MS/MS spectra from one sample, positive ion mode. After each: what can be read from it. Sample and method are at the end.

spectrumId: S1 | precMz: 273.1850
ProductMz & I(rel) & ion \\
95.0855 & 10 & C7H11+ \\
105.0696 & 14 & C8H9+ \\
109.0939 & 10 &  \\
115.0542 & 15 & C9H7+ \\
117.0694 & 19 & C9H9+ \\
128.0613 & 13 &  \\
129.0686 & 32 & C10H9+ \\
130.0703 & 9 &  \\
131.0843 & 19 & C10H11+ \\
135.0773 & 12 &  \\
137.0949 & 15 & C9H13O+ \\
143.0840 & 60 & C11H11+ \\
145.0977 & 13 &  \\
147.0780 & 15 &  \\
157.1041 & 13 &  \\
163.0754 & 32 & C10H11O2+ \\
165.0995 & 11 &  \\
169.0992 & 12 & C13H13+ \\
181.1031 & 15 &  \\
183.0803 & 9 &  \\
185.0954 & 16 & C13H13O+ loss of C5H12O \\
185.1177 & 11 &  \\
189.1274 & 15 & C13H17O+ loss of C5H8O \\
191.0854 & 9 &  \\
194.0988 & 13 &  \\
195.1206 & 9 &  \\
213.0782 & 10 &  \\
213.1616 & 22 & C16H21+ loss of C2H4O2 \\
217.1200 & 10 & C14H17O2+ loss of C4H8 \\
227.1765 & 14 &  \\
237.1637 & 10 & C18H21+ loss of 2 H2O \\
238.1661 & 11 &  \\
245.1892 & 15 & C17H25O+ loss of CO \\
255.1743 & 20 & C18H23O+ loss of H2O \\
271.1678 & 39 &  \\
273.1840 & 100 & C18H25O2+ precursor \\
Interpretation: Tentative composition C18H25O2+. Retention 3.9 min.

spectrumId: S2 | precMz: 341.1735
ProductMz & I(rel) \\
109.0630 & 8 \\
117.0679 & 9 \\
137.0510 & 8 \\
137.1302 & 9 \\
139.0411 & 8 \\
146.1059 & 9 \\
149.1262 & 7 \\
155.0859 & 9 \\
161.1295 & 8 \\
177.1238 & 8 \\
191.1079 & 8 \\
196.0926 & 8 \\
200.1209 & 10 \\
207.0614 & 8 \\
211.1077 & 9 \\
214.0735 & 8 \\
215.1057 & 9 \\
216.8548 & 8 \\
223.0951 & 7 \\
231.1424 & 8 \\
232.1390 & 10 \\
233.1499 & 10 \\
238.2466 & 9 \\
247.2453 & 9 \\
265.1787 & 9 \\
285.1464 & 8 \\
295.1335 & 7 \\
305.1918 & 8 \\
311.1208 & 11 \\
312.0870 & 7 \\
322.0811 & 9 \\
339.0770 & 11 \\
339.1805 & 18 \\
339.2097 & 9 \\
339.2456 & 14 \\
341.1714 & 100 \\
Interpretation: Tentative composition C19H26NaO4+. This ion alone may not settle the call. Retention 4.1 min.

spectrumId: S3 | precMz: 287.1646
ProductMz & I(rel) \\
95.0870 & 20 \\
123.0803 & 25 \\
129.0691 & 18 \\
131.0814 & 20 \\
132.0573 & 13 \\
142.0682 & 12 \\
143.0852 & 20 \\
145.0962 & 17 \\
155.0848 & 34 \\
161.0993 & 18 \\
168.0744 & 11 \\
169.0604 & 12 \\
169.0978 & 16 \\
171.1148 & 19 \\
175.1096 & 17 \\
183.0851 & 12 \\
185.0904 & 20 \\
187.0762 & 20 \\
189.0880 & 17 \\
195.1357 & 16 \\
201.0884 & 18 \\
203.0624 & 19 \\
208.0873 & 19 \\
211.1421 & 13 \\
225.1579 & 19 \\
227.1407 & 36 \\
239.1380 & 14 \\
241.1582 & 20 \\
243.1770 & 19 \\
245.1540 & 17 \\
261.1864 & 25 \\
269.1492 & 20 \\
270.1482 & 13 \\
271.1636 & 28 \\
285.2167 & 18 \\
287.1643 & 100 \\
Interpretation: Tentative composition C18H23O3+. Retention 4.2 min.

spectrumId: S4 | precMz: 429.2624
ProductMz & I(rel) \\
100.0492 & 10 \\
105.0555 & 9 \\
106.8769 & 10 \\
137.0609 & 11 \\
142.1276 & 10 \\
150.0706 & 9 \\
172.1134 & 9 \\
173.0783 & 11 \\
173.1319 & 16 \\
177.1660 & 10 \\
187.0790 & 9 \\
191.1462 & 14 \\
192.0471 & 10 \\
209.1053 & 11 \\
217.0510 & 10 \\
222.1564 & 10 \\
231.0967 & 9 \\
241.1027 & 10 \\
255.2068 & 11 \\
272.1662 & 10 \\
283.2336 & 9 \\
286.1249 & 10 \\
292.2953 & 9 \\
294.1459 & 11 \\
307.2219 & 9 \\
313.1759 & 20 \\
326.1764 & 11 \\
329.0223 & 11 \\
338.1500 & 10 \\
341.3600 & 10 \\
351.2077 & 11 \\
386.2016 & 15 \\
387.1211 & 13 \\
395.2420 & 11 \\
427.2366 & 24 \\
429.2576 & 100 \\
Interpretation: Tentative composition C24H38NaO5+. This scan alone may not settle the call. Retention 6.6 min.

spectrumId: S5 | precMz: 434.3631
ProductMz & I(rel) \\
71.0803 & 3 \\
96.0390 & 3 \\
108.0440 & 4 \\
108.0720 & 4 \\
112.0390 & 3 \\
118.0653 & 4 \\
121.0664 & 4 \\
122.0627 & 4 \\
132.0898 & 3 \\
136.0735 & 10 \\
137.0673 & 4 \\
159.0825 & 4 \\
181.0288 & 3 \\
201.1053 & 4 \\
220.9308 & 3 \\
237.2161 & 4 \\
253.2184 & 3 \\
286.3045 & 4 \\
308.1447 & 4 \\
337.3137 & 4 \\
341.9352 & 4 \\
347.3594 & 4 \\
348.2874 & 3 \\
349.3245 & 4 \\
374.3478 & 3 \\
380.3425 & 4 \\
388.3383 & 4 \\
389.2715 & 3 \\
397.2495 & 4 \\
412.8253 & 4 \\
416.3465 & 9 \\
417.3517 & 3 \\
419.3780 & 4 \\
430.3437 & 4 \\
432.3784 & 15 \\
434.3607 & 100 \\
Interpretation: Tentative composition C27H48NO3+. This scan alone may not settle the call. Retention 9.3 min.

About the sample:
Organism or sample type: Cyanobacteria
MS platform: maXis
Preparation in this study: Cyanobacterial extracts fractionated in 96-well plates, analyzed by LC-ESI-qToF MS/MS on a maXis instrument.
Sample metadata: method: LC-ESI-qToF MS/MS, maXis
Project: Cyanobacteria
